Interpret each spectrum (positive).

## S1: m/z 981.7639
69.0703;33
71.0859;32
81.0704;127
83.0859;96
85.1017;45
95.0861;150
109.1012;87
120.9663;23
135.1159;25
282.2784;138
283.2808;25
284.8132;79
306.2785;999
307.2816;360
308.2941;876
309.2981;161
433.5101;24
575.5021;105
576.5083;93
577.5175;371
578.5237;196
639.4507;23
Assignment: By mass alone: 109.1012 C8H13+, 95.0861 C7H11+, 83.0859 C6H11+, 81.0704 C6H9+. Observed at 9.2 min.

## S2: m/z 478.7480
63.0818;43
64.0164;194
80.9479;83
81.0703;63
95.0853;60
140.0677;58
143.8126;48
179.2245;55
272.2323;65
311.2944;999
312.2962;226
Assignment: By mass alone: 95.0853 C7H11+, 81.0703 C6H9+. Observed at 9.1 min.

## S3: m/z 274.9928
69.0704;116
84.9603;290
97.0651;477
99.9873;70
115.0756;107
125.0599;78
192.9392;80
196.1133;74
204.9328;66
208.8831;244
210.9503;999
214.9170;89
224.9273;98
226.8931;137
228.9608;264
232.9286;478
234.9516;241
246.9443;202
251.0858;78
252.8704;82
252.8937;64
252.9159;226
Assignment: Likely inorganic or metal-containing ion. Observed at 3.0 min.

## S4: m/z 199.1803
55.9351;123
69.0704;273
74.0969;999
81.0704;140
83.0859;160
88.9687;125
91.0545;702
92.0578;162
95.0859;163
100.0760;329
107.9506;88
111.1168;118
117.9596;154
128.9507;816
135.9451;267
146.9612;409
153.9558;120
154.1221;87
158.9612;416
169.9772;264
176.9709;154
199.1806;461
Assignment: Ion formula probably C11H23N2O+. This spectrum alone may not be enough to confirm it. Observed at 7.6 min.

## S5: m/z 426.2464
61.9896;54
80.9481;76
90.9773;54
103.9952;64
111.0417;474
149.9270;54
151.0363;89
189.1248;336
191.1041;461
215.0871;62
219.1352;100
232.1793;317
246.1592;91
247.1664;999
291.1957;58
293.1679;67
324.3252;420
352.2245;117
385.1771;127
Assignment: Formula candidates: C20H37NNaO7+ 0.36. Observed at 7.0 min.

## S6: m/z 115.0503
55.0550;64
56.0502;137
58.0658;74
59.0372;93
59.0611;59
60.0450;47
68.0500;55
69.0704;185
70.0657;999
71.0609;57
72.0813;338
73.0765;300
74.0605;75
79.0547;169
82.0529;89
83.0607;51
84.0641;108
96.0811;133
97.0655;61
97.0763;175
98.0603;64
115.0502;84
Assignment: Ion formula probably C4H7N2O2+. This spectrum alone may not be enough to confirm it. Observed at 9.7 min.

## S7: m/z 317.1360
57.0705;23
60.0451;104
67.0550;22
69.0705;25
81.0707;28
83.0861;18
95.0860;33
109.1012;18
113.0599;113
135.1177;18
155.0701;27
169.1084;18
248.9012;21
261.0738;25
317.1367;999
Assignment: Formula candidates: C14H17N6O3+ 0.20. Mass differences fit C4H8 to 261.0738. By mass alone: 169.1084 C7H13N4O+, 135.1177 C10H15+, 113.0599 C6H9O2+, 109.1012 C8H13+, 95.0860 C7H11+, 83.0861 C6H11+, 81.0707 C6H9+, 69.0705 C5H9+, 67.0550 C5H7+, 60.0451 C2H6NO+, 57.0705 C4H9+. Observed at 5.4 min.

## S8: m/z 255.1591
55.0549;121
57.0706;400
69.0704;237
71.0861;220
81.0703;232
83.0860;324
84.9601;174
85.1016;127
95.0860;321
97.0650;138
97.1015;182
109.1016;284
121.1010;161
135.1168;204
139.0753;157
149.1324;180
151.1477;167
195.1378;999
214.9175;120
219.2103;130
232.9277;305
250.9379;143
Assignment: Likely formula C14H22O4 ([M+H]+, ion C14H23O4+). Observed at 7.3 min.
Assigned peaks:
  55.0549: C4H7+
  57.0706: C4H9+
  69.0704: C5H9+
  71.0861: C5H11+
  81.0703: C6H9+
  83.0860: C6H11+
  85.1016: C6H13+
  95.0860: C7H11+
  97.0650: C6H9O+
  97.1015: C7H13+
  109.1016: C8H13+
  121.1010: C9H13+
  135.1168: C10H15+
  139.0753: C8H11O2+
  149.1324: C11H17+
  151.1477: C11H19+
  195.1378: C12H19O2+

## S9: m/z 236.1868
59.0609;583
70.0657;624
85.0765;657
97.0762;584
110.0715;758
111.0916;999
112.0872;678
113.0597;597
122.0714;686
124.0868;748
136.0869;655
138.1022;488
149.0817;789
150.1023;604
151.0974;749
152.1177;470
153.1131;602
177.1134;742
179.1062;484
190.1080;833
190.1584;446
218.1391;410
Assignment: Mass differences fit C3H9N to 177.1134. By mass alone: 153.1131 C7H13N4+, 150.1023 C8H12N3+, 138.1022 C7H12N3+, 136.0869 C7H10N3+, 124.0868 C6H10N3+, 122.0714 C6H8N3+, 112.0872 C5H10N3+, 111.0916 C6H11N2+, 110.0715 C5H8N3+, 97.0762 C5H9N2+, 85.0765 C4H9N2+, 59.0609 C2H7N2+. Observed at 9.6 min.

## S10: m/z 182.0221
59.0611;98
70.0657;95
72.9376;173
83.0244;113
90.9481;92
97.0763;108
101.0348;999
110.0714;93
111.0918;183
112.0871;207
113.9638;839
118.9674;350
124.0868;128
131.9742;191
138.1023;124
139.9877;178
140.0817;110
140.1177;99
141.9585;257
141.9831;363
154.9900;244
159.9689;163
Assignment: By mass alone: 101.0348 C3H5N2O2+, 70.0657 C4H8N+, 59.0611 C2H7N2+. Observed at 9.6 min.

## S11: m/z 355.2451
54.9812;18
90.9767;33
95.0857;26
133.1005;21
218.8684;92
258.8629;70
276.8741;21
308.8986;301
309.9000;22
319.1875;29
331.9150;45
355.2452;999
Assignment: Ion formula C18H36NaO5+; adduct and structure open. This ion alone may not settle the call. Observed at 5.3 min.

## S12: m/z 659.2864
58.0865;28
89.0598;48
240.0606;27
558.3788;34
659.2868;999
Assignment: Ion formula probably C33H50NaO8P2+. This ion alone may not settle the call. Observed at 8.2 min.

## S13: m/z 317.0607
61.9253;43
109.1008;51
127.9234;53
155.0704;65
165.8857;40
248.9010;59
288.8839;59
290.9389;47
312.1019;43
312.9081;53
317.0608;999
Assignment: Likely inorganic or metal-containing ion. Observed at 4.2 min.

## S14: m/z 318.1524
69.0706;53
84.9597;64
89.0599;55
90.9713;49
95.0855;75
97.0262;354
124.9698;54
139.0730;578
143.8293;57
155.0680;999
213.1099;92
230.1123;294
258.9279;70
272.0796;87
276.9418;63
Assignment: Formula candidates: C12H25NNaO7+ 0.43. By mass alone: 95.0855 C7H11+, 89.0599 C4H9O2+, 69.0706 C5H9+. Observed at 4.6 min.

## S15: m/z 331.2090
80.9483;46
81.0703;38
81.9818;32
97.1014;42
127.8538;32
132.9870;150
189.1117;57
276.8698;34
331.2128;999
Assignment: By mass alone: 97.1014 C7H13+, 81.0703 C6H9+. Observed at 5.2 min.

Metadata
Instrument: Q Exactive
Method: C18 positive ESI Q Exactive Plus
Run type: standard
Project: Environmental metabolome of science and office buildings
Tags: built environment
Repository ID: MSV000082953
